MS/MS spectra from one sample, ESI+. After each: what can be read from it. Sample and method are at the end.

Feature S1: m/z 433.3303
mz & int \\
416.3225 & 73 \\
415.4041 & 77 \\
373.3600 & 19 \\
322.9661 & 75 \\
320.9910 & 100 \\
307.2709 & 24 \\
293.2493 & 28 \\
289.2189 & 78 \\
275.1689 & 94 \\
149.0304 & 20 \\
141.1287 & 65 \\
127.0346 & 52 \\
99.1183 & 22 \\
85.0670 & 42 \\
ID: Tentative composition C27H45O4+. Much of the strong signal is not assigned to this ion. tR 4586 s.

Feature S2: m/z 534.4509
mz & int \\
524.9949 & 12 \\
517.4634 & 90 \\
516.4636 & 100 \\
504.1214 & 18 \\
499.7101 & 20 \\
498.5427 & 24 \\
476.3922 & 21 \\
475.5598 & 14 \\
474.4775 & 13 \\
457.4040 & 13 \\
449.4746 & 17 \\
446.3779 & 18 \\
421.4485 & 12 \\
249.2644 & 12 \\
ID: Tentative composition C33H60NO4+. tR 4588 s.

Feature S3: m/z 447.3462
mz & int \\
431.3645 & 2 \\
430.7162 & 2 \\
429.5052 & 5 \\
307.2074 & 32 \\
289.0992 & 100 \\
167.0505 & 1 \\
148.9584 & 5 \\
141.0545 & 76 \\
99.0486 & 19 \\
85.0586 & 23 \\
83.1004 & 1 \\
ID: Tentative composition C28H47O4+. A better scan would help confirm this. Much of the strong signal is not assigned to this ion. tR 4608 s.

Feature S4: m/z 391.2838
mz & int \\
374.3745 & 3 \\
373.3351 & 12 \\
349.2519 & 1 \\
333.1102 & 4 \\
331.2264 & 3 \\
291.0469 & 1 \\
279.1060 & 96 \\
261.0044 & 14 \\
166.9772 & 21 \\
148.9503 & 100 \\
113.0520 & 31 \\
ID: Tentative composition C24H39O4+. A better scan would help confirm this. Much of the strong signal is not assigned to this ion. tR 4610 s.

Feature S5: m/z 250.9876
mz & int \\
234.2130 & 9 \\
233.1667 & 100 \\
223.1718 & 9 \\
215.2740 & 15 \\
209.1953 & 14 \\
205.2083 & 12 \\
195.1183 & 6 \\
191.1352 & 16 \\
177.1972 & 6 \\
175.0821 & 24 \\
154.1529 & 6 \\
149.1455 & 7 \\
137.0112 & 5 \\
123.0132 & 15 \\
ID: Reads as inorganic or metal-containing ion. A better scan would help confirm this. tR 4614 s.

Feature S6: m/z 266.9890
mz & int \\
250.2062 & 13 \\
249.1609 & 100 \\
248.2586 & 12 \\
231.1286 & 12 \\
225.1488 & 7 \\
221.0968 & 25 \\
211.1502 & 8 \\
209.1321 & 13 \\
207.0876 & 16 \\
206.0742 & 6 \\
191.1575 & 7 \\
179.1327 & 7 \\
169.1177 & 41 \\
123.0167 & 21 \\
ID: Reads as inorganic or metal-containing ion. A better scan would help confirm this. tR 4617 s.

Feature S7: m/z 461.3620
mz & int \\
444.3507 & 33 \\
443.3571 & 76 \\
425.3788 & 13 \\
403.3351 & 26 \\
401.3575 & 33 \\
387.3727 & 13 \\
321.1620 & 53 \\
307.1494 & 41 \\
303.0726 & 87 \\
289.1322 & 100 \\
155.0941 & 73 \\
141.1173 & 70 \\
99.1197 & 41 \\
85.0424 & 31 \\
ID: Tentative composition C29H49O4+. A better scan would help confirm this. Much of the strong signal is not assigned to this ion. tR 4628 s.

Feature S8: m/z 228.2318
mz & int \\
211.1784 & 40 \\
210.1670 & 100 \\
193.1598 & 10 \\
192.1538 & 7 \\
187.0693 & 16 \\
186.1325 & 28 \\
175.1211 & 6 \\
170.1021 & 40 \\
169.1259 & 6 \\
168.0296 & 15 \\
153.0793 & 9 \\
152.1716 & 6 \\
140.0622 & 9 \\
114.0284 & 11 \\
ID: Tentative composition C14H30NO+. tR 4629 s.

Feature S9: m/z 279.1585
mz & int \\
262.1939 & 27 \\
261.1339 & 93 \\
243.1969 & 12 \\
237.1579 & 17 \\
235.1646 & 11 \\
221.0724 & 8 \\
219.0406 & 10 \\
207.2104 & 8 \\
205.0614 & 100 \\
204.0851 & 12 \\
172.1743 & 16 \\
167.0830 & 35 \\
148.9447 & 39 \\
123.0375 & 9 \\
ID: Composition C16H23O4+; not identified further. A better scan would help confirm this. Much of the strong signal is not assigned to this ion. tR 4630 s.

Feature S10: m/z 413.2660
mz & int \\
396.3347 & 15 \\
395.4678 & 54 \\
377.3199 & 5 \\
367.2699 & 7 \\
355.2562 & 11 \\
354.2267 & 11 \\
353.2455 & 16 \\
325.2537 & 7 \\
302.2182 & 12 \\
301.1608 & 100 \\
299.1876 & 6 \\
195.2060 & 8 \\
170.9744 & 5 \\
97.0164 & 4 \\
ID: Tentative composition C24H38NaO4+. A better scan would help confirm this. tR 4636 s.

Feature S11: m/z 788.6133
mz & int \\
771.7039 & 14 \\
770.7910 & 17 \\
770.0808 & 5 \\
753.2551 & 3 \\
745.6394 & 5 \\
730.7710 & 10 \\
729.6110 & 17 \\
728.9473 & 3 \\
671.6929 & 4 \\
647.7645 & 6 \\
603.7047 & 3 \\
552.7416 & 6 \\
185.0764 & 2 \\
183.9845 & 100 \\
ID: Tentative composition C44H87NO8P+. A better scan would help confirm this. Much of the strong signal is not assigned to this ion. tR 4638 s.

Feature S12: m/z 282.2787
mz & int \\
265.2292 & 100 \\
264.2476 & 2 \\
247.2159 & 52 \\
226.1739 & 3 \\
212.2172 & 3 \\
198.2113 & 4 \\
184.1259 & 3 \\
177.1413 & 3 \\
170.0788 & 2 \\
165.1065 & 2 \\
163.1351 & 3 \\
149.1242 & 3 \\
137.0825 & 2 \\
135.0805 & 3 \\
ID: Tentative composition C18H36NO+. A better scan would help confirm this. Much of the strong signal is not assigned to this ion. tR 4643 s.

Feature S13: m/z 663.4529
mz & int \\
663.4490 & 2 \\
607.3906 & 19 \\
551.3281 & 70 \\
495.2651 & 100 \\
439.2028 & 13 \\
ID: [M+H]+ of C42H63O4P; best candidate, uncertain: Tris(2,4-di-tert-butylphenyl)phosphate, CC(C)(C)c1ccc(OP(=O)(Oc2ccc(C(C)(C)C)cc2C(C)(C)C)Oc2ccc(C(C)(C)C)cc2C(C)(C)C)c(C(C)(C)C)c1. Likely class: Organic phosphoric acids and derivatives. tR 4643 s.
Structure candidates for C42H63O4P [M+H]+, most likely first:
Tris(2,4-di-tert-butylphenyl)phosphate, CC(C)(C)c1ccc(OP(=O)(Oc2ccc(C(C)(C)C)cc2C(C)(C)C)Oc2ccc(C(C)(C)C)cc2C(C)(C)C)c(C(C)(C)C)c1: 54%
tris(3,5-ditert-butylphenyl) phosphate, CC(C)(C)c1cc(OP(=O)(Oc2cc(C(C)(C)C)cc(C(C)(C)C)c2)Oc2cc(C(C)(C)C)cc(C(C)(C)C)c2)cc(C(C)(C)C)c1: 4%
none of these: 42%
Peak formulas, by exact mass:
439.2028 = C26H32O4P+
495.2651 = C30H40O4P+
551.3281 = C34H48O4P+
607.3906 = C38H56O4P+ loss of C4H8
663.4490 = C42H64O4P+ precursor

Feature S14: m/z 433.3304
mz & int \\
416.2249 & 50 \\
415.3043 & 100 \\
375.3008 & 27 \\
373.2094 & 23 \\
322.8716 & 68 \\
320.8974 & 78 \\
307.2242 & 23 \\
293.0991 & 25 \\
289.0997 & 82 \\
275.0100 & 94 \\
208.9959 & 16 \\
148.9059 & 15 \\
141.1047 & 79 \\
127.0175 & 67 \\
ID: Tentative composition C27H45O4+. A better scan would help confirm this. Much of the strong signal is not assigned to this ion. tR 4646 s.

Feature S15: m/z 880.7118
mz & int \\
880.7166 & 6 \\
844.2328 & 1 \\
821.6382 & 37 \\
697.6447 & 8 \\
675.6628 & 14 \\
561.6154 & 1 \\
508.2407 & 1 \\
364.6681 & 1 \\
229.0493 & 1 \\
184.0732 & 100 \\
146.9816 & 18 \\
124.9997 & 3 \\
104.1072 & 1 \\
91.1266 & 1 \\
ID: Tentative composition C50H100NNaO7P+. Likely class: Glycerophospholipids. tR 4649 s.
Peak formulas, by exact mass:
146.9816 = C2H5NaO4P+
697.6447 = C45H86NaO3+
821.6382 = C47H91NaO7P+ loss of C3H9N
880.7166 = C50H100NNaO7P+ precursor

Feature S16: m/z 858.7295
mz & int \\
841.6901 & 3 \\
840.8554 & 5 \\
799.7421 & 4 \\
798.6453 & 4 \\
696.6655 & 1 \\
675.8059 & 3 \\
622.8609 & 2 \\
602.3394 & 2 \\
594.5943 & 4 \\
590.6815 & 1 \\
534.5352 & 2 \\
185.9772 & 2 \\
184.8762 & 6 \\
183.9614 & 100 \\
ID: Tentative composition C50H101NO7P+. Another ion of the same compound would help confirm this. Much of the strong signal is not assigned to this ion. tR 4661 s.

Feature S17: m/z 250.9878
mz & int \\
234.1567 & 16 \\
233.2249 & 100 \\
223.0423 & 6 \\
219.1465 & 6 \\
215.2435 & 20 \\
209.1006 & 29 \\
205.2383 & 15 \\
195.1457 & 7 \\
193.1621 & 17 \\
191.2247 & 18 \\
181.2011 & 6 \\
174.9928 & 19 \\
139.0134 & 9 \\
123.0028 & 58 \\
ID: Reads as inorganic or metal-containing ion. A better scan would help confirm this. tR 4674 s.

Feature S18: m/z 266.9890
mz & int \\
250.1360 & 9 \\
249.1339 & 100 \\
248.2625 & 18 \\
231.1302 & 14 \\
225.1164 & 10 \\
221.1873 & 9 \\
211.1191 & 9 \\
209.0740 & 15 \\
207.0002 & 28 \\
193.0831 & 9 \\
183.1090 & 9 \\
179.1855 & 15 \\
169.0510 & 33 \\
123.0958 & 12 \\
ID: Reads as inorganic or metal-containing ion. A better scan would help confirm this. tR 4679 s.

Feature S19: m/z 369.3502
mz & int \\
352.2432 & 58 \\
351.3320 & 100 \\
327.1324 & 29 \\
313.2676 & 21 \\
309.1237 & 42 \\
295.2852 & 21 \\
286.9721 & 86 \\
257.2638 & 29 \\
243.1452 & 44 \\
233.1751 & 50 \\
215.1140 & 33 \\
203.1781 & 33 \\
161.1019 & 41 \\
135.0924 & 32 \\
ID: Composition C27H45+; not identified further. A better scan would help confirm this. Much of the strong signal is not assigned to this ion. tR 4685 s.

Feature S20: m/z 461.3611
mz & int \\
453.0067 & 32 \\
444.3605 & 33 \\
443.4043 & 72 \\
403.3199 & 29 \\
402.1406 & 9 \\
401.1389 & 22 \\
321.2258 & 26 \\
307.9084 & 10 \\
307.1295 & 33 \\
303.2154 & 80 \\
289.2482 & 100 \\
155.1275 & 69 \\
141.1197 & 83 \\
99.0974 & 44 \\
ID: Tentative composition C29H49O4+. A better scan would help confirm this. Much of the strong signal is not assigned to this ion. tR 4687 s.

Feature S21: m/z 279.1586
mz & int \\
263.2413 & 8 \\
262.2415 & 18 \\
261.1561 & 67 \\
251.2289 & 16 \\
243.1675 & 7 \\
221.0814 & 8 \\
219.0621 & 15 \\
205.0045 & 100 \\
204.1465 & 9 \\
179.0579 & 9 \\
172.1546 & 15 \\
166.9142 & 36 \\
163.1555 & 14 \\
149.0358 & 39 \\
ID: Composition C16H23O4+; not identified further. A better scan would help confirm this. Much of the strong signal is not assigned to this ion. tR 4690 s.

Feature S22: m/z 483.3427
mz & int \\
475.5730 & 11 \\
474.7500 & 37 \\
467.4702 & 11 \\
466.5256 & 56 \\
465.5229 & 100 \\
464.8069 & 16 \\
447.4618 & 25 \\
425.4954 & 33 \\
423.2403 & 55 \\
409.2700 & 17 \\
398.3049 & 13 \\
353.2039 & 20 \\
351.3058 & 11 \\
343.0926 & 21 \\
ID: Tentative composition C29H48NaO4+. A better scan would help confirm this. tR 4701 s.

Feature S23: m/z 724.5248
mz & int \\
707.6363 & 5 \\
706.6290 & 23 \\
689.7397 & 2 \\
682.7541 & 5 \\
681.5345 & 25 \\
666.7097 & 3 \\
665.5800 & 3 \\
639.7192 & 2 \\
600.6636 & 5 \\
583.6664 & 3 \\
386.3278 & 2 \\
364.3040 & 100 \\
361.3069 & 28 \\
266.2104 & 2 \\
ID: Composition C41H75NO7P+; not identified further. A better scan would help confirm this. tR 4702 s.

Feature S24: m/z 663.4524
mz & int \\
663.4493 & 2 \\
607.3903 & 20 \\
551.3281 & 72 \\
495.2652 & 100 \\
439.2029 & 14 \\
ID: [M+H]+ of C42H63O4P; best candidate, uncertain: Tris(2,4-di-tert-butylphenyl)phosphate, CC(C)(C)c1ccc(OP(=O)(Oc2ccc(C(C)(C)C)cc2C(C)(C)C)Oc2ccc(C(C)(C)C)cc2C(C)(C)C)c(C(C)(C)C)c1. Likely class: Organic phosphoric acids and derivatives. tR 4704 s.
Structure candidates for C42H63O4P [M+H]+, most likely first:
Tris(2,4-di-tert-butylphenyl)phosphate, CC(C)(C)c1ccc(OP(=O)(Oc2ccc(C(C)(C)C)cc2C(C)(C)C)Oc2ccc(C(C)(C)C)cc2C(C)(C)C)c(C(C)(C)C)c1: 54%
tris(3,5-ditert-butylphenyl) phosphate, CC(C)(C)c1cc(OP(=O)(Oc2cc(C(C)(C)C)cc(C(C)(C)C)c2)Oc2cc(C(C)(C)C)cc(C(C)(C)C)c2)cc(C(C)(C)C)c1: 4%
none of these: 42%
Peak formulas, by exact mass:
439.2029 = C26H32O4P+
495.2652 = C30H40O4P+
551.3281 = C34H48O4P+
607.3903 = C38H56O4P+ loss of C4H8
663.4493 = C42H64O4P+ precursor

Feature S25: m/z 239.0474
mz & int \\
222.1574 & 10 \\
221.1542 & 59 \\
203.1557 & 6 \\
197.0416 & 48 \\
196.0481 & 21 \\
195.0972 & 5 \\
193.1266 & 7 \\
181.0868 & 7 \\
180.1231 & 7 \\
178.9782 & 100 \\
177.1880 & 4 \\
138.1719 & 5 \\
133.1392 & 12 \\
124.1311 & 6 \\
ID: Reads as inorganic or metal-containing ion. A better scan would help confirm this. tR 4708 s.

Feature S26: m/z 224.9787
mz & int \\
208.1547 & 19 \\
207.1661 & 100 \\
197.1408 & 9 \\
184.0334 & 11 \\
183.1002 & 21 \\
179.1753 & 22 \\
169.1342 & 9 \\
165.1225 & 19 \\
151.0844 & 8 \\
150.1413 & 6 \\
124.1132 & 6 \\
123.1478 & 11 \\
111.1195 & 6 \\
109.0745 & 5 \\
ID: No confident match or formula. tR 4718 s.

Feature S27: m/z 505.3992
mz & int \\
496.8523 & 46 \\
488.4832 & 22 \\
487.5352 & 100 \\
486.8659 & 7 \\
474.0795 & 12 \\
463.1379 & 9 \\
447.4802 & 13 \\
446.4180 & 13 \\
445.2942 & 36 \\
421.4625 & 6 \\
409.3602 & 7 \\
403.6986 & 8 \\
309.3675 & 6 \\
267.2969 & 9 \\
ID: Tentative composition C30H53N2O4+. A better scan would help confirm this. tR 4723 s.

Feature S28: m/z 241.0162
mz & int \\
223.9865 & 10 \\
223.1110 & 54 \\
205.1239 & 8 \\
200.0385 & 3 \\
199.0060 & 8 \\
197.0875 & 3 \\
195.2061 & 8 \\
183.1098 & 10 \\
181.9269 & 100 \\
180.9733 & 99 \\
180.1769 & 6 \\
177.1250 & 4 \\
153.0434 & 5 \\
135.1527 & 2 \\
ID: Reads as inorganic or metal-containing ion. tR 4729 s.

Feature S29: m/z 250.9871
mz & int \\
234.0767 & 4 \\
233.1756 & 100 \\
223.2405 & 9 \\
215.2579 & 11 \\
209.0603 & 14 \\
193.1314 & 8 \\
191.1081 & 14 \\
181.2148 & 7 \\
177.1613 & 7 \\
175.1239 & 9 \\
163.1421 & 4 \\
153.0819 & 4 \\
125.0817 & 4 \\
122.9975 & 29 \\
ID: Reads as inorganic or metal-containing ion. A better scan would help confirm this. tR 4737 s.

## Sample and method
Organism or sample type: Homo sapiens
MS platform: LTQ Orbitrap Velos
Study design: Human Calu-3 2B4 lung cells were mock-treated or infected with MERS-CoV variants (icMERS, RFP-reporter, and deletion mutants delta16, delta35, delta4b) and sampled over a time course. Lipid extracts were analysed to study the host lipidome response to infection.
Run details: time: 24 hours; method: lipidomics, positive mode; material: Calu-3 2B4 cells; treatment: icMERS-CoV infection
Data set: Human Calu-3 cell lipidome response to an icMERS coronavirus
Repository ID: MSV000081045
